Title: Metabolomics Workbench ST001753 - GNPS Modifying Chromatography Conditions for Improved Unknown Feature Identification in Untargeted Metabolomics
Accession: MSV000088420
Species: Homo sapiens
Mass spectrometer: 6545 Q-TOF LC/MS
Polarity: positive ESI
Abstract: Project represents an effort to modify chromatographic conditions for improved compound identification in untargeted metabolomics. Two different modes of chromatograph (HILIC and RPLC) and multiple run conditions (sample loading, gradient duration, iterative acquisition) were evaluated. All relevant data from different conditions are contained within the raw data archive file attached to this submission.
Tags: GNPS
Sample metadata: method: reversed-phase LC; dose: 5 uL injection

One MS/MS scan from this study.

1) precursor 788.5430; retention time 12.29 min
W (below 10%): 491.4050 / 599.5050 [C39H67O4+] / 489.3881 / 86.0590 [C4H8NO+] / 185.0745 / 204.0880 / 46.0670 / 770.5248 / 745.4850 / 347.1070 / 478.3217 / 543.4359 [C35H59O4+] / 506.8151 / 167.0812 / 351.1490 / 647.4572 / 571.4631
S (30-70%): 184.0731 [C5H15NO4P+]
VS (above 70% of base peak): 788.5444 [precursor]
Interpretation: Tentative composition C42H79NO10P+. Class: Glycerophospholipids. Confidence 0.85.
